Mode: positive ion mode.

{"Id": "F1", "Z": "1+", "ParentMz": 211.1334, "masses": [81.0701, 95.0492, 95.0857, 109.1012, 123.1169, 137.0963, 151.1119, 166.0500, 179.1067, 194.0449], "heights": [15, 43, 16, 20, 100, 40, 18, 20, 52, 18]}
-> C12H19O3+; most likely C12H18O3 as [M+H]+. No structure assigned. (p = 0.75). RT 200 s.
Peak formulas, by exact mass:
- 179.1067: C11H15O2+
- 151.1119: C10H15O+
- 137.0963: C9H13O+
- 123.1169: C9H15+
- 109.1012: C8H13+
- 95.0857: C7H11+
- 95.0492: C6H7O+
- 81.0701: C6H9+

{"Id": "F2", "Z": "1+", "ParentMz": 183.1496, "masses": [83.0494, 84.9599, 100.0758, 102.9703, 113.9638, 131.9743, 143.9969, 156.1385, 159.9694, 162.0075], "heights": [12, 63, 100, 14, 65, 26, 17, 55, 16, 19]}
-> Ion formula probably C10H19N2O+. This spectrum alone may not be enough to confirm it. Some main peaks are unassigned, so the spectrum may be mixed. RT 201 s.

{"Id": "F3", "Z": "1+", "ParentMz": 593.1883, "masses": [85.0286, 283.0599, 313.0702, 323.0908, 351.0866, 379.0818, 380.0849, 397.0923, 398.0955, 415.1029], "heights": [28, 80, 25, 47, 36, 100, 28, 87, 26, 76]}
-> C28H33O14+; most likely C28H32O14 as [M+H]+. No structure assigned. (p = 0.97). RT 203 s.
Peak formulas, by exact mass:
- 415.1029: C21H19O9+
- 397.0923: C21H17O8+
- 351.0866: C20H15O6+
- 323.0908: C19H15O5+
- 313.0702: C17H13O6+
- 283.0599: C16H11O5+
- 85.0286: C4H5O2+

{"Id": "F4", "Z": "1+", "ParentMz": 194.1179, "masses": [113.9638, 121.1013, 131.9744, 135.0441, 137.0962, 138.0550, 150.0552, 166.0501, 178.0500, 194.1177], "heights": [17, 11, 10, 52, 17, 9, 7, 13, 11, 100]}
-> Ion formula probably C11H16NO2+. (p = 0.79). RT 203 s.
Peak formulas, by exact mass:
- 194.1177: C11H16NO2+ (precursor)
- 150.0552: C8H8NO2+
- 138.0550: C7H8NO2+
- 137.0962: C9H13O+
- 135.0441: C8H7O2+
- 121.1013: C9H13+

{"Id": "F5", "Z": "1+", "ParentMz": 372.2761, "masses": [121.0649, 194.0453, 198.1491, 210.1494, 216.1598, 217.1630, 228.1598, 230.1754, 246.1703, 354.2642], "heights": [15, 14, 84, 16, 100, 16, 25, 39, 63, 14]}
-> Neutral losses: H2O to 354.2642. Ranked ion formulas (unconfirmed): C20H38NO5+, score 0.75. The first would be C20H37NO5 as [M+H]+. If C20H38NO5+: fragment formulas: 354.2642 C20H36NO4+, 246.1703 C12H24NO4+, 230.1754 C12H24NO3+, 228.1598 C12H22NO3+, 216.1598 C11H22NO3+, 210.1494 C12H20NO2+, 198.1491 C11H20NO2+, 121.0649 C8H9O+. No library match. RT 204 s.

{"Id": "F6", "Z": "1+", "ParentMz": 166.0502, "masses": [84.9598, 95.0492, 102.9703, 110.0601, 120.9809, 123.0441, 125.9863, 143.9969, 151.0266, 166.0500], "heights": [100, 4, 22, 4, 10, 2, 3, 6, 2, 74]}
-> Probably not a sample metabolite as such: calcium adduct ion, CaC2H12N3O3+. (p = 0.59). RT 205 s.

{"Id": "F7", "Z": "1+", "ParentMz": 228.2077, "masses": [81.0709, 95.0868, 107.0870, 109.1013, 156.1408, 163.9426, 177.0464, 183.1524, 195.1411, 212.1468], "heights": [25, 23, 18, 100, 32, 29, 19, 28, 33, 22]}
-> Ion formula probably C12H26N3O+. This spectrum alone may not be enough to confirm it. RT 206 s.

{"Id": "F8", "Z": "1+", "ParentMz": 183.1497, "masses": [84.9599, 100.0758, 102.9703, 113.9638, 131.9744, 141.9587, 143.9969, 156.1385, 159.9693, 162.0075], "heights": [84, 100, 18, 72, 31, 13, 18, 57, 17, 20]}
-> Ion formula probably C10H19N2O+. This spectrum alone may not be enough to confirm it. Some main peaks are unassigned, so the spectrum may be mixed. RT 207 s.

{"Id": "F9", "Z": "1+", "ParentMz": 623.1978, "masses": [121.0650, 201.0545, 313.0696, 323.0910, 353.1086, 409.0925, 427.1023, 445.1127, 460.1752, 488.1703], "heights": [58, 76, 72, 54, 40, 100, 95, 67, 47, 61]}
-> Ion formula probably C29H35O15+. (p = 0.81). RT 207 s.
Peak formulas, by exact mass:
- 488.1703: C25H28O10+•
- 460.1752: C24H28O9+•
- 445.1127: C22H21O10+
- 427.1023: C22H19O9+
- 353.1086: C13H21O11+
- 323.0910: C19H15O5+
- 313.0696: C17H13O6+
- 201.0545: C12H9O3+
- 121.0650: C8H9O+

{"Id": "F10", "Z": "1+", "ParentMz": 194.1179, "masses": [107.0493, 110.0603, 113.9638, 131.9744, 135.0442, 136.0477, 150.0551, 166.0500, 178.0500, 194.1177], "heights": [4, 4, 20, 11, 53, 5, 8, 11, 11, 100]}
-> C11H16NO2+; most likely C11H15NO2 as [M+H]+. No structure assigned. (p = 0.72). RT 209 s.
Peak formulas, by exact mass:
- 194.1177: C11H16NO2+ (precursor)
- 150.0551: C8H8NO2+
- 135.0442: C8H7O2+
- 110.0603: C6H8NO+
- 107.0493: C7H7O+

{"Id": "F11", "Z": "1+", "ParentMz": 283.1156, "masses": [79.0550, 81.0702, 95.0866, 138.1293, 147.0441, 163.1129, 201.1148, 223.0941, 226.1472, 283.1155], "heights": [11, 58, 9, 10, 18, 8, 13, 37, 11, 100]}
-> Ion formula probably C12H20NaO6+. (p = 0.81). RT 210 s.
Peak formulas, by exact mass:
- 283.1155: C12H20NaO6+ (precursor)
- 223.0941: C10H16NaO4+
- 147.0441: C9H7O2+
- 95.0866: C7H11+
- 81.0702: C6H9+
- 79.0550: C6H7+

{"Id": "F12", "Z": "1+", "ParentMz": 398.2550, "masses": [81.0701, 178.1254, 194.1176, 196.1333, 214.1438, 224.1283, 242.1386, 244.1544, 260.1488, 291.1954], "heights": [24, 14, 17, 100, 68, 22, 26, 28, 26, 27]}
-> Ranked ion formulas (unconfirmed): C21H36NO6+, score 0.88. The first would be C21H35NO6 as [M+H]+. If C21H36NO6+: fragments: 291.1954 C18H27O3+, 260.1488 C12H22NO5+, 244.1544 C12H22NO4+, 242.1386 C12H20NO4+, 224.1283 C12H18NO3+, 214.1438 C11H20NO3+, 196.1333 C11H18NO2+, 194.1176 C11H16NO2+, 81.0701 C6H9+. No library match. RT 210 s.

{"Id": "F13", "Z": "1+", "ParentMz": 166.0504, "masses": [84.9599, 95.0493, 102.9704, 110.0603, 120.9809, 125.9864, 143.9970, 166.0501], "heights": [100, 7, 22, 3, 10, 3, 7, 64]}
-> Probably not a sample metabolite as such: calcium adduct ion, CaC2H12N3O3+. (p = 0.59). RT 211 s.

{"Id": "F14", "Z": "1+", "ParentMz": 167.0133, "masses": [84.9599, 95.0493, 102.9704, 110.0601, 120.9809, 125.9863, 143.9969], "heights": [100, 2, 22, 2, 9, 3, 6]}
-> Likely inorganic or metal-containing ion. (p = 0.80). RT 211 s.

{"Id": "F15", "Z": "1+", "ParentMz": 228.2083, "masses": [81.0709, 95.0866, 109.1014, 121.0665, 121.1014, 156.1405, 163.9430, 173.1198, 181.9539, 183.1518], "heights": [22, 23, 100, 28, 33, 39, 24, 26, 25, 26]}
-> Ion formula probably C12H26N3O+. This spectrum alone may not be enough to confirm it. RT 212 s.

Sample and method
Organism or sample type: Zea mays
Acquired on: Q-Exactive
Preparation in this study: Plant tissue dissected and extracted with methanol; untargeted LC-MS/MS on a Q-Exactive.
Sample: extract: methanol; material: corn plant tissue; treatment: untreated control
Title: Corn-Bacillus Interaction V
Tags: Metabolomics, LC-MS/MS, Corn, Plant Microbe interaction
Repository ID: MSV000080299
